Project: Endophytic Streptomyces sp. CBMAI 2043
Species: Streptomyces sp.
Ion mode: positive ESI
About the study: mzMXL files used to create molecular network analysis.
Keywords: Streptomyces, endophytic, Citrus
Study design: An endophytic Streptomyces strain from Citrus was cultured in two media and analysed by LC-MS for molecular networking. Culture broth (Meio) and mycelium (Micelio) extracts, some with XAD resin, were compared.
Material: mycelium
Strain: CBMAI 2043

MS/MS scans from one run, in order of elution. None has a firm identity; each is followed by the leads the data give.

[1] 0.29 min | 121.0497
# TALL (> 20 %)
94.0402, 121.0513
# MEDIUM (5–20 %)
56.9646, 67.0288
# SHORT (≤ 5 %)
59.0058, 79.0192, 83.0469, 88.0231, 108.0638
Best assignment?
Tentatively Purine, c1ncc2nc[nH]c2n1 (C5H4N4, [M+H]+). (p = 0.69).
Peaks: 67.0288: C3H3N2+ (loss of C2H2N2); 94.0402: C4H4N3+ (loss of HCN); 121.0513: C5H5N4+ precursor
Structure candidates for C5H4N4 [M+H]+, most likely first: 69% Purine, c1ncc2nc[nH]c2n1; 3% 2,4,7,8-tetrazabicyclo[4.2.1]nona-1(8),2,4,6(9)-tetraene, C1=NC=Nc2cc1[nH]n2; 28% none of these

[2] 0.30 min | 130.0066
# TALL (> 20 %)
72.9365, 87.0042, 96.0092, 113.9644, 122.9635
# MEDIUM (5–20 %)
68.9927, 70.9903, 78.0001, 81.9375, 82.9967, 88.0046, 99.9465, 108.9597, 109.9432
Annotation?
Reads as iron adduct ion (FeC4H10O+). (p = 0.97)

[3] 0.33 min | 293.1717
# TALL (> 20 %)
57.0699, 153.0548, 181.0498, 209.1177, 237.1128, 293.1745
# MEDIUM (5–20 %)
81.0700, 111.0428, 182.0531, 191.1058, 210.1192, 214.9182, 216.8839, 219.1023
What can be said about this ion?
Neutral losses: C4H8 to 237.1128. By mass alone: 81.0700 C6H9+, 57.0699 C4H9+. Tentative formulas, best first: C17H25O4+ (67% of fragment height). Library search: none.

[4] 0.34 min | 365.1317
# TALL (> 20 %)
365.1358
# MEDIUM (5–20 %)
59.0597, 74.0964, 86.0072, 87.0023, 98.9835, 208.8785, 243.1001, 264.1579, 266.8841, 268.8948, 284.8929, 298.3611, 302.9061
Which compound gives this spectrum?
By mass alone: 74.0964 C4H12N+, 59.0597 C2H7N2+. No formula scored well. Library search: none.

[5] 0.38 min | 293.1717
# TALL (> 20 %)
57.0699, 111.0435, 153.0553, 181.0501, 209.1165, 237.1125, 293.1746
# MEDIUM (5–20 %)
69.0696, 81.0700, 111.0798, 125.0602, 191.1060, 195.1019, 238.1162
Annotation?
Neutral losses: C4H8 to 237.1125. Tentative formulas, best first: C17H25O4+ (80% of fragment height). If right, neutral C17H24O4, [M+H]+. If C17H25O4+: fragment formulas: 237.1125 C13H17O4+, 209.1165 C12H17O3+, 195.1019 C11H15O3+, 191.1060 C12H15O2+, 181.0501 C9H9O4+, 153.0553 C8H9O3+, 125.0602 C7H9O2+, 111.0798 C7H11O+, 111.0435 C6H7O2+, 81.0700 C6H9+, 69.0696 C5H9+, 57.0699 C4H9+. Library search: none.

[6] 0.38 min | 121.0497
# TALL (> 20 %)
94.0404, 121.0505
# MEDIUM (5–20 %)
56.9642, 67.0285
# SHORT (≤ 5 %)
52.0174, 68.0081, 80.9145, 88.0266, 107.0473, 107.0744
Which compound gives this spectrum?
Tentatively Purine, c1ncc2nc[nH]c2n1 (C5H4N4, [M+H]+). (p = 0.70).
Peaks: 67.0285: C3H3N2+ (loss of C2H2N2); 94.0404: C4H4N3+ (loss of HCN); 121.0505: C5H5N4+ precursor
Structure candidates for C5H4N4 [M+H]+, most likely first: 70% Purine, c1ncc2nc[nH]c2n1; 3% 2,4,7,8-tetrazabicyclo[4.2.1]nona-1(8),2,4,6(9)-tetraene, C1=NC=Nc2cc1[nH]n2; 27% none of these

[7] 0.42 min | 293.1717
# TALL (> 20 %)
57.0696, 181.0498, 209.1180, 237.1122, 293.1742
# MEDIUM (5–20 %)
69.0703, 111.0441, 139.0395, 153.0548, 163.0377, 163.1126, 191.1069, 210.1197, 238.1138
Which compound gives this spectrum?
Neutral losses: C4H8 to 237.1122. Tentative formulas, best first: C17H25O4+ (71% of fragment height). If right, neutral C17H24O4, [M+H]+. If C17H25O4+: main product ions: 237.1122 C13H17O4+, 209.1180 C12H17O3+, 191.1069 C12H15O2+, 181.0498 C9H9O4+, 163.1126 C11H15O+, 153.0548 C8H9O3+, 139.0395 C7H7O3+, 111.0441 C6H7O2+, 69.0703 C5H9+, 57.0696 C4H9+. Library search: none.

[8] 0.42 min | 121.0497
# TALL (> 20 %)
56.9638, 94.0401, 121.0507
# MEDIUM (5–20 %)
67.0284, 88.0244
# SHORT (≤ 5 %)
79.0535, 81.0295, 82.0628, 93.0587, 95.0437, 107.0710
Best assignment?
C5H5N4+; most likely C5H4N4 as [M+H]+. No structure assigned. This spectrum alone may not be enough to confirm it. (p = 0.70).
Peaks: 67.0284: C3H3N2+ (loss of C2H2N2); 94.0401: C4H4N3+ (loss of HCN); 121.0507: C5H5N4+ precursor
Structure candidates for C5H4N4 [M+H]+, most likely first: 51% Purine, c1ncc2nc[nH]c2n1; 49% none of these

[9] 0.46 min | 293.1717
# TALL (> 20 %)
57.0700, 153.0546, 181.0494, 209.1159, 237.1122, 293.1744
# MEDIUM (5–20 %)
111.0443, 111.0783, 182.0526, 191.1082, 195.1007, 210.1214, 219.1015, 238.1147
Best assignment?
Neutral losses: C4H8 to 237.1122. By mass alone: 111.0443 C6H7O2+, 57.0700 C4H9+. No formula scored well. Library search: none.

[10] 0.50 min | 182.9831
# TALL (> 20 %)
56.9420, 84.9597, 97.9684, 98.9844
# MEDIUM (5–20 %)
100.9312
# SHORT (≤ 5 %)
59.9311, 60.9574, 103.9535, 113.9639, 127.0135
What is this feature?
Reads as inorganic or metal-containing ion. (p = 0.80)

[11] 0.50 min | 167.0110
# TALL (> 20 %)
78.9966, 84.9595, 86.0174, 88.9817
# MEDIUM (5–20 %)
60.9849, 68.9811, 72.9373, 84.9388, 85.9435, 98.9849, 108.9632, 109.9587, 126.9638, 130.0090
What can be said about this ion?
Reads as inorganic or metal-containing ion. (p = 0.80)

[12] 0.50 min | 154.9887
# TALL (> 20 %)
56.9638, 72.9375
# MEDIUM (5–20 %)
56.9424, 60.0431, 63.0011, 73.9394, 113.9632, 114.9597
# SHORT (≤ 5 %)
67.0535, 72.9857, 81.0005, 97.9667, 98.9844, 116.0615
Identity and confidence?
Reads as inorganic or metal-containing ion. (p = 0.80)

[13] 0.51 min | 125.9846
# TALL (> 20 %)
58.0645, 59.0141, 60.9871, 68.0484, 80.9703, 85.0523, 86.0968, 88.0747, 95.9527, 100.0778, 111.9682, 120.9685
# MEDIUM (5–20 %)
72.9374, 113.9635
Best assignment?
No formula scored well. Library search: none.

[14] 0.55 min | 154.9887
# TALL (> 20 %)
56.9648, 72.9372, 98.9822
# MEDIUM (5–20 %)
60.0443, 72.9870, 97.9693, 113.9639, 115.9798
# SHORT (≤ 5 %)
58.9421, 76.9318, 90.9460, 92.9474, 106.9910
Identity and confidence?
Reads as inorganic or metal-containing ion. (p = 0.80)

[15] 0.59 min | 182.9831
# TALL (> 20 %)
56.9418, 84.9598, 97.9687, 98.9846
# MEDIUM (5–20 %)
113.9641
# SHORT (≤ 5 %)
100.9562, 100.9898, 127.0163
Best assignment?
Reads as inorganic or metal-containing ion. (p = 0.80)

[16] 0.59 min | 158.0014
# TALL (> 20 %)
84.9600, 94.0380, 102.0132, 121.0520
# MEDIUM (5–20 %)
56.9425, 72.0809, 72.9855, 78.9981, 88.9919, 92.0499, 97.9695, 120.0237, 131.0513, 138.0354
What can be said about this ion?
No formula scored well. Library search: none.

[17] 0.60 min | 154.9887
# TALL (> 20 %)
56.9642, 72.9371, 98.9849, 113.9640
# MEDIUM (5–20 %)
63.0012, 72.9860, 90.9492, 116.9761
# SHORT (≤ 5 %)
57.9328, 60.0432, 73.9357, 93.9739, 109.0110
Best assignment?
Reads as inorganic or metal-containing ion. (p = 0.80)

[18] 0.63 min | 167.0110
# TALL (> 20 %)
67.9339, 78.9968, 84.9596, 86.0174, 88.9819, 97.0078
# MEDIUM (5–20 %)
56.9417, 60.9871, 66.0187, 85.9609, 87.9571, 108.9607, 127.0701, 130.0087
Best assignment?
Reads as inorganic or metal-containing ion. (p = 0.80)

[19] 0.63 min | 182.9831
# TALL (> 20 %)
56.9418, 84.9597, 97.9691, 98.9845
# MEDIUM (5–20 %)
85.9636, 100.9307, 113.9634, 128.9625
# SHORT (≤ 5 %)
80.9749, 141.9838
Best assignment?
Reads as inorganic or metal-containing ion. (p = 0.80)

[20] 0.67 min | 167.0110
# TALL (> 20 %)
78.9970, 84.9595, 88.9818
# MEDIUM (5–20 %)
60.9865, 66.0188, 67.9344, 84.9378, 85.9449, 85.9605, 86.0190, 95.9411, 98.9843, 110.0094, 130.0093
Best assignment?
Reads as inorganic or metal-containing ion. (p = 0.80)

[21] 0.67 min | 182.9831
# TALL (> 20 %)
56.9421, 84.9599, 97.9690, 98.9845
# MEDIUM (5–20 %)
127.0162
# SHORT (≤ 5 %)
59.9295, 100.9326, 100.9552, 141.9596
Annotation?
Reads as inorganic or metal-containing ion. (p = 0.80)

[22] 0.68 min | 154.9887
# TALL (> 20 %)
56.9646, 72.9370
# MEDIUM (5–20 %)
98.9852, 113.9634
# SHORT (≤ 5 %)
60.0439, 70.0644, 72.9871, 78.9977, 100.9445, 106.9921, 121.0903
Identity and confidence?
Reads as inorganic or metal-containing ion. (p = 0.80)

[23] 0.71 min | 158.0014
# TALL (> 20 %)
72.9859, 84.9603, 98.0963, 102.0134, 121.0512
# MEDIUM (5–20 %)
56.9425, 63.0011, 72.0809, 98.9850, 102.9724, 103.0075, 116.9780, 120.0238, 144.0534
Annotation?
No formula scored well. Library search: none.

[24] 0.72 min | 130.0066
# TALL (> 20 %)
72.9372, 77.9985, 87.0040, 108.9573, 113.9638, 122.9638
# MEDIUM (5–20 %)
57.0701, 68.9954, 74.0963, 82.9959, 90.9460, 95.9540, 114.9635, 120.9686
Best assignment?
Reads as iron adduct ion (FeC4H10O+). (p = 0.97)

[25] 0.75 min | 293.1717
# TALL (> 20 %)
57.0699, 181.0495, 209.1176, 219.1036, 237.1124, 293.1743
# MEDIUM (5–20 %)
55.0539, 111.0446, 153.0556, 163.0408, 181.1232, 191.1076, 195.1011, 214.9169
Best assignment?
Neutral losses: C4H8 to 237.1124. By mass alone: 111.0446 C6H7O2+, 57.0699 C4H9+, 55.0539 C4H7+. Tentative formulas, best first: C17H25O4+ (65% of fragment height). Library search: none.

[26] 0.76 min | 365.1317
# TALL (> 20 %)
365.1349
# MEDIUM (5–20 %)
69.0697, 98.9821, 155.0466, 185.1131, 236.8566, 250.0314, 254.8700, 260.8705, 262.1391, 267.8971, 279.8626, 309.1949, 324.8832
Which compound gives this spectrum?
By mass alone: 69.0697 C5H9+. No formula scored well. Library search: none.

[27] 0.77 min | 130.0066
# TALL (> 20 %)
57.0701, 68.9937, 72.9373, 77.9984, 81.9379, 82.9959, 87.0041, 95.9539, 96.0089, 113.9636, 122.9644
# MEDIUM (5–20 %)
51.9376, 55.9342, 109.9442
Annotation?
Reads as iron adduct ion (FeC4H10O+). (p = 0.97)

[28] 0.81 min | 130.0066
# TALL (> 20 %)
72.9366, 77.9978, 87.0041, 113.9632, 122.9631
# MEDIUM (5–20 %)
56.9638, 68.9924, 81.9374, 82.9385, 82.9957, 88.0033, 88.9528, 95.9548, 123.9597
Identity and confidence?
Reads as iron adduct ion (FeC4H10O+). (p = 0.97)

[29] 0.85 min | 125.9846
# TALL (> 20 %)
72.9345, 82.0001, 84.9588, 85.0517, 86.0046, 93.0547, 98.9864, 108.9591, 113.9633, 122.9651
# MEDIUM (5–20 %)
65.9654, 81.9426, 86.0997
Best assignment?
Reads as inorganic or metal-containing ion. (p = 0.65)
